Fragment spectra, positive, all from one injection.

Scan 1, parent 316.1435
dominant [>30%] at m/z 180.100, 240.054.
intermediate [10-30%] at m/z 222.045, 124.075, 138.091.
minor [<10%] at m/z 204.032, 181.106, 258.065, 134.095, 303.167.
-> Probably not a sample metabolite as such: calcium adduct ion, CaC13H26NO5+. Confidence 0.51. Retention time: 324 s.

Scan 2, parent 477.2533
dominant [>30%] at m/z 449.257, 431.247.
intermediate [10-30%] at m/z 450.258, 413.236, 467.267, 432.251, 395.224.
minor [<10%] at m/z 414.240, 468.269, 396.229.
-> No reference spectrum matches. Tentative formulas, best first: C24H37N4O4S+ (71% of fragment height). Neutral losses: CO to 449.257, CH2O2 + H2O to 413.236. Retention time: 353 s.

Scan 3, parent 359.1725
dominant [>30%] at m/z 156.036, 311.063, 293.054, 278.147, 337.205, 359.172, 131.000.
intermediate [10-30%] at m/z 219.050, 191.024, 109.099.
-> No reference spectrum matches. No confident formula. Retention time: 372 s.

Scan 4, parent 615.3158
dominant [>30%] at m/z 313.151, 325.151, 202.083 [C10H13NNaO2+], 615.317 [precursor].
intermediate [10-30%] at m/z 314.154, 326.155.
minor [<10%] at m/z 490.230, 180.100 [C10H14NO2+], 203.086, 367.161.
-> [M+Na]+ of C33H44N4O6, probably Urobilinogen, CCC1=C(C)C(Cc2[nH]c(Cc3[nH]c(CC4NC(=O)C(C)=C4CC)c(C)c3CCC(=O)O)c(CCC(=O)O)c2C)NC1=O. Class: Tetrapyrroles and derivatives. Confidence 0.72. Retention time: 323 s.
Ranked candidates for C33H44N4O6 [M+Na]+: Urobilinogen, CCC1=C(C)C(Cc2[nH]c(Cc3[nH]c(CC4NC(=O)C(C)=C4CC)c(C)c3CCC(=O)O)c(CCC(=O)O)c2C)NC1=O: 0.72 | CCC1=C(C)C(Cc2[nH]c(Cc3[nH]c(CC4NC(=O)C(CC)=C4C)c(C)c3CCC(=O)O)c(CCC(=O)O)c2C)NC1=O: 0.08 | not listed: 0.20

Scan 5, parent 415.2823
dominant [>30%] at m/z 415.280 [precursor], 413.236.
intermediate [10-30%] at m/z 357.277 [C24H37O2+ (H3NaO2 lost)], 395.224, 161.130 [C12H17+], 147.115 [C11H15+], 110.070, 109.099 [C8H13+], 121.100 [C9H13+], 396.227.
-> The ion is C24H40NaO4+. Class: Steroids and steroid derivatives. Confidence 1.00. Retention time: 359 s.

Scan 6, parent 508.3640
dominant [>30%] at m/z 454.333, 379.300 [C20H43O6+], 253.194 [C19H25+], 455.334, 145.101 [C11H13+], 227.179 [C17H23+].
intermediate [10-30%] at m/z 159.116 [C12H15+], 213.166, 171.116 [C13H15+], 380.300 [C19H42NO6+].
-> C29H50NO6+; most likely C29H49NO6 as [M+H]+. No structure assigned. Class: Steroids and steroid derivatives. Confidence 0.95. Retention time: 330 s.
Ranked candidates for C29H49NO6 [M+H]+: CC(CCCC(C)C1CCC2C3C(O)CC4CC(O)CCC4(C)C3CC(O)C12C)C(=O)NCC(=O)O (in silico): 0.16 | not listed: 0.84

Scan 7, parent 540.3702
dominant [>30%] at m/z 166.086 [C9H12NO2+], 120.079 [C8H10N+], 504.347 [C33H46NO3+ (2 H2O lost)].
intermediate [10-30%] at m/z 321.257 [C24H33+], 339.268, 248.125 [C14H18NO3+], 505.347, 167.084 [C13H11+], 177.127 [C12H17O+], 161.129.
-> Tentatively Phe-DCA, CC(CCC(=O)NC(Cc1ccccc1)C(=O)O)C1CCC2C3CCC4CC(O)CCC4(C)C3CC(O)C12C (C33H49NO5, [M+H]+). Class: Steroids and steroid derivatives. A better scan would help confirm this. Confidence 0.68. Retention time: 371 s.
Ranked candidates for C33H49NO5 [M+H]+: Phe-DCA, CC(CCC(=O)NC(Cc1ccccc1)C(=O)O)C1CCC2C3CCC4CC(O)CCC4(C)C3CC(O)C12C: 0.68 | Phenylalanine conjugated chenodeoxycholic acid, CC(CCC(=O)NC(Cc1ccccc1)C(=O)O)C1CCC2C3C(O)CC4CC(O)CCC4(C)C3CCC12C: 0.04 | not listed: 0.28

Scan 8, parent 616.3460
dominant [>30%] at m/z 313.273, 540.007, 532.302 [C26H47NO8P+ (CH8O4 lost)], 188.092.
intermediate [10-30%] at m/z 152.069 [C8H10NO2+], 514.300 [C26H44NO9+], 314.275, 220.038, 122.057, 413.978.
-> C27H55NO12P+; most likely C27H54NO12P as [M+H]+. No structure assigned. Class: Glycerophospholipids. Confidence 0.86. Retention time: 375 s.
Ranked candidates for C27H54NO12P [M+H]+: CCCCCCCCCCCCCCCC(=O)OCC(O)COP(=O)(O)OCCNCC1(O)OCC(O)C(O)C1O: 0.41 | CCCCCCCCCCCCCCCC(=O)OC(CO)COP(=O)(O)OCCNCC1(O)OCC(O)C(O)C1O: 0.13 | not listed: 0.46

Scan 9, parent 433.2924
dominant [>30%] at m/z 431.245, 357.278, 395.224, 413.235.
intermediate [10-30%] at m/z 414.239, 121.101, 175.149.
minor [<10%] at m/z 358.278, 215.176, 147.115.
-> The ion is C24H42NaO5+. This ion alone may not settle the call. Some main peaks are unassigned, so the spectrum may be mixed. Retention time: 361 s.

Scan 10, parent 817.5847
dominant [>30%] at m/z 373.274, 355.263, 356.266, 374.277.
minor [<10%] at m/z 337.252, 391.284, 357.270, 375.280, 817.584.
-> The ion is C48H81O10+. Retention time: 313 s.

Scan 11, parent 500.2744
dominant [>30%] at m/z 195.001 [C3H9NaO6P+].
intermediate [10-30%] at m/z 306.283, 307.284, 109.100 [C8H13+].
minor [<10%] at m/z 500.275 [precursor], 107.085 [C8H11+], 149.133, 337.275, 215.144, 306.174.
-> Tentatively GP-NAE 18:2, CCCCCC=CCC=CCCCCCCCC(=O)NCCOP(=O)(O)OCC(O)CO or a related isomer (C23H44NO7P, [M+Na]+). Class: Glycerophospholipids. A better scan would help confirm this. Confidence 0.51. Retention time: 367 s.
Ranked candidates for C23H44NO7P [M+Na]+: GP-NAE 18:2, CCCCCC=CCC=CCCCCCCCC(=O)NCCOP(=O)(O)OCC(O)CO: 0.51 | CCCCCC=CCC=CCCCCCCCC(=O)C(CN)OP(=O)(O)OCC(O)CO: 0.03 | not listed: 0.46

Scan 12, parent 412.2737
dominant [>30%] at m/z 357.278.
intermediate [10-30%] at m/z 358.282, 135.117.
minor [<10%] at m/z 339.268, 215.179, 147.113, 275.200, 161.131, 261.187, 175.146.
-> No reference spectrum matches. No confident formula. Small ions: 161.131 C12H17+, 135.117 C10H15+. Retention time: 359 s.

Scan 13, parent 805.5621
dominant [>30%] at m/z 415.282 [C26H39O4+], 413.268 [C26H37O4+], 416.286.
intermediate [10-30%] at m/z 414.272.
minor [<10%] at m/z 355.260, 357.273 [C22H38NaO2+], 563.061, 712.481, 375.290.
-> Ion formula probably C48H78NaO8+. Class: Steroids and steroid derivatives. Confidence 0.64. Retention time: 338 s.
Ranked candidates for C48H78O8 [M+Na]+: CC(CCC(=O)OC1CCC2(C)C(C1)CC(O)C1C2CC(O)C2(C)C(C(C)CCC(=O)O)CCC12)C1CCC2C3CCC4CC(O)CCC4(C)C3CC(O)C12C: 0.13 | CC(CCC(=O)OC1CCC2(C)C(C1)CC(O)C1C2CC(O)C2(C)C(C(C)CCC(=O)O)CCC12)C1CCC2C3C(O)CC4CC(O)CCC4(C)C3CCC12C: 0.11 | not listed: 0.76

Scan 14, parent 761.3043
dominant [>30%] at m/z 299.138, 475.171.
intermediate [10-30%] at m/z 300.144, 476.181.
minor [<10%] at m/z 301.153 [C17H21N2O3+], 287.139, 583.254, 303.164.
-> Ion formula probably C39H45N4O12+. Confidence 0.69. Retention time: 328 s.
Ranked candidates for C39H44N4O12 [M+H]+: Bilirubin glucuronide, C=CC1=C(C)C(=Cc2[nH]c(Cc3[nH]c(C=C4NC(=O)C(C)=C4C=C)c(C)c3CCC(=O)O)c(CCC(=O)OC3OC(C(=O)O)C(O)C(O)C3O)c2C)NC1=O: 0.30 | mono(glucosyluronic acid)bilirubin, C=CC1=C(C)C(=Cc2[nH]c(Cc3[nH]c(C=C4NC(=O)C(C)=C4C=C)c(C)c3CCC(=O)OC3OC(C(=O)O)C(O)C(O)C3O)c(CCC(=O)O)c2C)NC1=O: 0.12 | C=CC1=C(C)C(=Cc2[nH]c(Cc3[nH]c(C=C4NC(=O)C(C)=C4C=C)c(C)c3CCC(=O)O)c(CCC(=O)OC3C(O)OC(C(=O)O)C(O)C3O)c2C)NC1=O: 0.08 | not listed: 0.50

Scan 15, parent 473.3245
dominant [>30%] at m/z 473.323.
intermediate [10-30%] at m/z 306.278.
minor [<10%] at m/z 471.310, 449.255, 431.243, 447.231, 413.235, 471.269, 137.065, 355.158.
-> Ion formula probably C27H46NaO5+. A better scan would help confirm this. Retention time: 366 s.

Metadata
Organism: Homo sapiens
Instrument: maXis
Preparation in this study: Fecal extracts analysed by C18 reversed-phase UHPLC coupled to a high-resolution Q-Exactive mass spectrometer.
This injection: clinical group: Crohn's disease; material: feces
Data set: IBD Severity Part 2 Human Samples
Repository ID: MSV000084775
